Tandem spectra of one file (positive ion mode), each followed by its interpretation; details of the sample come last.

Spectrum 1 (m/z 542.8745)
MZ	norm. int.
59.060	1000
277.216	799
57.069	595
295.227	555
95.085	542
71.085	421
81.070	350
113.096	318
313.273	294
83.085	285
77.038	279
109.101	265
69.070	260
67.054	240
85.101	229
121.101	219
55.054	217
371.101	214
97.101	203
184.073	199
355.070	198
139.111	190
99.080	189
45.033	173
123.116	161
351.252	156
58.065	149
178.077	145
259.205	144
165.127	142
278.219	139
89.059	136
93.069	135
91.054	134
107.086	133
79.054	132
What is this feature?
Low-mass fragments fit 165.127 C11H17O+, 121.101 C9H13+, 113.096 C7H13O+, 109.101 C8H13+, 107.086 C8H11+, 99.080 C6H11O+, 97.101 C7H13+, 95.085 C7H11+, 91.054 C7H7+, 85.101 C6H13+, 83.085 C6H11+, 81.070 C6H9+, 71.085 C5H11+, 69.070 C5H9+, 59.060 C2H7N2+, 58.065 C3H8N+. RT = 16.5 min

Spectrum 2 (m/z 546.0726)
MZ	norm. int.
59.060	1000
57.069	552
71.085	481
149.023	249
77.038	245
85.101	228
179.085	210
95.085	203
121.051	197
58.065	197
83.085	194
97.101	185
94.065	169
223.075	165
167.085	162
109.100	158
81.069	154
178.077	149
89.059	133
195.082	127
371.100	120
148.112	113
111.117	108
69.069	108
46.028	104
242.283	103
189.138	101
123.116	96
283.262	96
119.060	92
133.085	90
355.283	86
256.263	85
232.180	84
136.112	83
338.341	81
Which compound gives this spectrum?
Low-mass fragments fit 136.112 C9H14N+, 111.117 C8H15+, 97.101 C7H13+, 94.065 C6H8N+, 83.085 C6H11+, 71.085 C5H11+, 58.065 C3H8N+. RT = 16.3 min

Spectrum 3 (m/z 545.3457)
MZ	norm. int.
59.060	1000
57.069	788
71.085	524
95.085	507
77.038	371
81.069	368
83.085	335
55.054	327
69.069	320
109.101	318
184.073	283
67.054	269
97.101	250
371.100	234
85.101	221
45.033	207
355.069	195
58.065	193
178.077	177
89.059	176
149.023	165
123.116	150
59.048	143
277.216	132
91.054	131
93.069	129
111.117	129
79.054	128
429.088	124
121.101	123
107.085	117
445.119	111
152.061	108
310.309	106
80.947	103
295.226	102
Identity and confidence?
Low-mass fragments fit 121.101 C9H13+, 111.117 C8H15+, 109.101 C8H13+, 107.085 C8H11+, 97.101 C7H13+, 95.085 C7H11+, 91.054 C7H7+, 83.085 C6H11+, 81.069 C6H9+, 71.085 C5H11+, 59.060 C2H7N2+, 58.065 C3H8N+. RT = 16.2 min

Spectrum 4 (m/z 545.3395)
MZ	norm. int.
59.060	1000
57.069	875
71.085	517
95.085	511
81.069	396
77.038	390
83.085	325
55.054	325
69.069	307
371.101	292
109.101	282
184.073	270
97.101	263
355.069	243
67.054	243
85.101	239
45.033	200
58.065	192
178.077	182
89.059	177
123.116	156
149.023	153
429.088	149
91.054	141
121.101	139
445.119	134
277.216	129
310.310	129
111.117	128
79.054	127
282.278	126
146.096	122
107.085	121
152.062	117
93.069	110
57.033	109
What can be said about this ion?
Low-mass fragments fit 121.101 C9H13+, 111.117 C8H15+, 107.085 C8H11+, 97.101 C7H13+, 91.054 C7H7+, 83.085 C6H11+, 71.085 C5H11+, 59.060 C2H7N2+, 58.065 C3H8N+. RT = 16.3 min

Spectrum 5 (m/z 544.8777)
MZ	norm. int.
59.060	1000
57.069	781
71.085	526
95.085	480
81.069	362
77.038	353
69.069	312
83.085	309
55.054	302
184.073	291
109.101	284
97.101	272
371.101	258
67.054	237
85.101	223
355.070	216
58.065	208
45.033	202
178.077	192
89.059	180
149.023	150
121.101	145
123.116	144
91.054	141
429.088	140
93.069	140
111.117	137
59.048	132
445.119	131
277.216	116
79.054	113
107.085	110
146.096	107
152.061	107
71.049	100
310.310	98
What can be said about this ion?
Low-mass fragments fit 121.101 C9H13+, 111.117 C8H15+, 107.085 C8H11+, 97.101 C7H13+, 95.085 C7H11+, 91.054 C7H7+, 85.101 C6H13+, 83.085 C6H11+, 71.085 C5H11+, 69.069 C5H9+, 59.060 C2H7N2+, 58.065 C3H8N+. RT = 16.3 min

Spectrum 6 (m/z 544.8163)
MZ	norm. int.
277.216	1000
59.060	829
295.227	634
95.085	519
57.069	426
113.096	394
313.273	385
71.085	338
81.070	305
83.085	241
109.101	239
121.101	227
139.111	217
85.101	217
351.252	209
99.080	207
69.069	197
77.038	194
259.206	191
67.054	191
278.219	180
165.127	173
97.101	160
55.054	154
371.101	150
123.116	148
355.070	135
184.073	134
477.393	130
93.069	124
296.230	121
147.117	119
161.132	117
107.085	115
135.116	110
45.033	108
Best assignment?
Low-mass fragments fit 165.127 C11H17O+, 147.117 C11H15+, 121.101 C9H13+, 113.096 C7H13O+, 109.101 C8H13+, 107.085 C8H11+, 99.080 C6H11O+, 97.101 C7H13+, 95.085 C7H11+, 85.101 C6H13+, 83.085 C6H11+, 81.070 C6H9+, 77.038 C6H5+, 71.085 C5H11+, 59.060 C2H7N2+. RT = 16.5 min

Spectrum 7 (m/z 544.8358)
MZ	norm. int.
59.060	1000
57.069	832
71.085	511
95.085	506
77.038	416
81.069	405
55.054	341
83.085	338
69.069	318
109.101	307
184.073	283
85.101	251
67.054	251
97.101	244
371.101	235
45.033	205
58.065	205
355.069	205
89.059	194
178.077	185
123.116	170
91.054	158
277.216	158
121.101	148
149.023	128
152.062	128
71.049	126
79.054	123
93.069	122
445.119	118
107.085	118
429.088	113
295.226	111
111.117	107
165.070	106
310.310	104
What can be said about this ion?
Low-mass fragments fit 121.101 C9H13+, 111.117 C8H15+, 109.101 C8H13+, 107.085 C8H11+, 97.101 C7H13+, 95.085 C7H11+, 91.054 C7H7+, 85.101 C6H13+, 83.085 C6H11+, 81.069 C6H9+, 79.054 C6H7+, 71.085 C5H11+, 69.069 C5H9+, 59.060 C2H7N2+, 58.065 C3H8N+. Possible markers: 91.054 (benzyl or tropylium). RT = 16.4 min

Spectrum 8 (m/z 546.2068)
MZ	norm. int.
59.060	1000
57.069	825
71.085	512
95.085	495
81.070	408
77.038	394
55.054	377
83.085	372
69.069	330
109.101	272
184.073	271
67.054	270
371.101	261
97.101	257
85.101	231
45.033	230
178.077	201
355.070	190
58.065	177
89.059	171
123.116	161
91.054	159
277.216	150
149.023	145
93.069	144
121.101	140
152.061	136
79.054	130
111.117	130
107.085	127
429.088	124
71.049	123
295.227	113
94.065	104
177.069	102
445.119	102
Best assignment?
Low-mass fragments fit 121.101 C9H13+, 111.117 C8H15+, 109.101 C8H13+, 107.085 C8H11+, 97.101 C7H13+, 94.065 C6H8N+, 91.054 C7H7+, 85.101 C6H13+, 83.085 C6H11+, 81.070 C6H9+, 71.085 C5H11+, 59.060 C2H7N2+, 58.065 C3H8N+. Possible markers: 91.054 (benzyl or tropylium). RT = 16.4 min

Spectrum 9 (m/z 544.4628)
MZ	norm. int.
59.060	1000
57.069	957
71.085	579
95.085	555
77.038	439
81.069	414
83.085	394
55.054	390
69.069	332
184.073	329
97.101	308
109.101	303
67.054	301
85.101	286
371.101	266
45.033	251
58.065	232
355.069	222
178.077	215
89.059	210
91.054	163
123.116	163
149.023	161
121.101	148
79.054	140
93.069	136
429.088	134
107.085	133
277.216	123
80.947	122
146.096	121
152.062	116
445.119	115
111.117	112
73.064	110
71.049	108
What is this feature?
Low-mass fragments fit 121.101 C9H13+, 111.117 C8H15+, 107.085 C8H11+, 97.101 C7H13+, 95.085 C7H11+, 91.054 C7H7+, 85.101 C6H13+, 83.085 C6H11+, 73.064 C4H9O+, 71.085 C5H11+, 69.069 C5H9+, 59.060 C2H7N2+, 58.065 C3H8N+. Possible markers: 91.054 (benzyl or tropylium). RT = 16.3 min

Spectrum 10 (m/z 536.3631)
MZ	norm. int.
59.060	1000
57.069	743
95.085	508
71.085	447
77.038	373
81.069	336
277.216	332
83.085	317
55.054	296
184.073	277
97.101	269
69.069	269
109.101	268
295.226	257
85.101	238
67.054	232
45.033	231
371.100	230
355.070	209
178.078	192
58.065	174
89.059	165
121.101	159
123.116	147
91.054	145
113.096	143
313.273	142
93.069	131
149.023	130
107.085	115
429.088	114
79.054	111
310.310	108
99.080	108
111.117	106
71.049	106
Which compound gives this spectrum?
Low-mass fragments fit 121.101 C9H13+, 111.117 C8H15+, 107.085 C8H11+, 99.080 C6H11O+, 97.101 C7H13+, 95.085 C7H11+, 91.054 C7H7+, 85.101 C6H13+, 83.085 C6H11+, 81.069 C6H9+, 71.085 C5H11+, 59.060 C2H7N2+, 58.065 C3H8N+. RT = 16.4 min

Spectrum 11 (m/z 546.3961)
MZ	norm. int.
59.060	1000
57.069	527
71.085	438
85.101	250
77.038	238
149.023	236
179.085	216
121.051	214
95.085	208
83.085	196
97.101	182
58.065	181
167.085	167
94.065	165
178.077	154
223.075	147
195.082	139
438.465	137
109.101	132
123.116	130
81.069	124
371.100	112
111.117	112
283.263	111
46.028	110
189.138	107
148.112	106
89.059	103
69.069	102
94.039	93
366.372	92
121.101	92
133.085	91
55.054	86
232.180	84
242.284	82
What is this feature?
Low-mass fragments fit 148.112 C10H14N+, 121.101 C9H13+, 111.117 C8H15+, 97.101 C7H13+, 94.065 C6H8N+, 83.085 C6H11+, 81.069 C6H9+, 71.085 C5H11+, 59.060 C2H7N2+, 58.065 C3H8N+. RT = 16.2 min

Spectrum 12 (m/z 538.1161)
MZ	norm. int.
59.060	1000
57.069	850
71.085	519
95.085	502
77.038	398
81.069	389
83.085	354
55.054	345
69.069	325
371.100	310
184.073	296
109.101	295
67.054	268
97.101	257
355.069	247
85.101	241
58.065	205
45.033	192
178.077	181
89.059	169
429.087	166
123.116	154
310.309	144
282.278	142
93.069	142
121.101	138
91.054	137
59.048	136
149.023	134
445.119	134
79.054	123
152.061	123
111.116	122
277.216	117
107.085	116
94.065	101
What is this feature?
Low-mass fragments fit 121.101 C9H13+, 111.116 C8H15+, 107.085 C8H11+, 97.101 C7H13+, 94.065 C6H8N+, 91.054 C7H7+, 83.085 C6H11+, 71.085 C5H11+, 58.065 C3H8N+. RT = 16.3 min

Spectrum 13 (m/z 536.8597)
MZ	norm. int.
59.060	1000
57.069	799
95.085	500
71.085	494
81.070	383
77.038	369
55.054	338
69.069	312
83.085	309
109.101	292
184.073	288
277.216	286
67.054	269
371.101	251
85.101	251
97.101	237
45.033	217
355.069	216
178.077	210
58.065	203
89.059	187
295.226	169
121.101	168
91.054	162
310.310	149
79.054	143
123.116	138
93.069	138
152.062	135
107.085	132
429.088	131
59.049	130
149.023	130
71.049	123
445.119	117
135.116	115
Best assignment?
Low-mass fragments fit 121.101 C9H13+, 109.101 C8H13+, 107.085 C8H11+, 97.101 C7H13+, 95.085 C7H11+, 91.054 C7H7+, 85.101 C6H13+, 83.085 C6H11+, 81.070 C6H9+, 71.085 C5H11+, 59.060 C2H7N2+, 58.065 C3H8N+. Possible markers: 91.054 (benzyl or tropylium). RT = 16.4 min

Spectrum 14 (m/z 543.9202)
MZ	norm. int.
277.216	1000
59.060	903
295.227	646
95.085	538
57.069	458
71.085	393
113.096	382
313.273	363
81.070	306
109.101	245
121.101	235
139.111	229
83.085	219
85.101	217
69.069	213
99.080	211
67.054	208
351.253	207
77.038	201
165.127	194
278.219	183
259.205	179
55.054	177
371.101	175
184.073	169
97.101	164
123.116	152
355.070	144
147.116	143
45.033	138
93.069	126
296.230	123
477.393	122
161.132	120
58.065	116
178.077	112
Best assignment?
Low-mass fragments fit 165.127 C11H17O+, 139.111 C9H15O+, 123.116 C9H15+, 121.101 C9H13+, 113.096 C7H13O+, 109.101 C8H13+, 99.080 C6H11O+, 97.101 C7H13+, 95.085 C7H11+, 85.101 C6H13+, 83.085 C6H11+, 81.070 C6H9+, 71.085 C5H11+, 59.060 C2H7N2+, 58.065 C3H8N+. RT = 16.5 min

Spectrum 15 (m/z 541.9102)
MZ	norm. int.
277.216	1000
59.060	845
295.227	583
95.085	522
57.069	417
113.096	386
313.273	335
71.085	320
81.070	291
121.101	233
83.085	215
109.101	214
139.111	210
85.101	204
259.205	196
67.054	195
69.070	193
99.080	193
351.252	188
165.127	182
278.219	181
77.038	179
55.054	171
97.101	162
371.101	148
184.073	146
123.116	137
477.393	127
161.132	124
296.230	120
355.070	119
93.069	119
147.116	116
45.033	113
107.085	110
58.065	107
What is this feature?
Low-mass fragments fit 165.127 C11H17O+, 139.111 C9H15O+, 121.101 C9H13+, 113.096 C7H13O+, 109.101 C8H13+, 107.085 C8H11+, 99.080 C6H11O+, 97.101 C7H13+, 95.085 C7H11+, 85.101 C6H13+, 83.085 C6H11+, 81.070 C6H9+, 77.038 C6H5+, 71.085 C5H11+, 69.070 C5H9+, 59.060 C2H7N2+, 58.065 C3H8N+. RT = 16.5 min

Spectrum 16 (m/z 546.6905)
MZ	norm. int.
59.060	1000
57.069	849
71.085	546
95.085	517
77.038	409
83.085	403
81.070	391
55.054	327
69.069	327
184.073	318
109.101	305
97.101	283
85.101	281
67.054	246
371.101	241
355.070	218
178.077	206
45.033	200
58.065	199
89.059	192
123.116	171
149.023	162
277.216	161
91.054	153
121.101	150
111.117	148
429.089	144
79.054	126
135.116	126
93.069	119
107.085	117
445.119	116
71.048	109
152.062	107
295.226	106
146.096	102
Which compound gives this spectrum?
Low-mass fragments fit 149.023 C8H5O3+, 123.116 C9H15+, 121.101 C9H13+, 111.117 C8H15+, 109.101 C8H13+, 107.085 C8H11+, 97.101 C7H13+, 91.054 C7H7+, 89.059 C4H9O2+, 83.085 C6H11+, 81.070 C6H9+, 71.085 C5H11+, 59.060 C2H7N2+, 58.065 C3H8N+. Possible markers: 149.023 (phthalate), 91.054 (benzyl or tropylium), 89.059 (polyethylene glycol unit). RT = 16.4 min

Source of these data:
Study organism: Water
Material: drinking water passive sampler extract
Method: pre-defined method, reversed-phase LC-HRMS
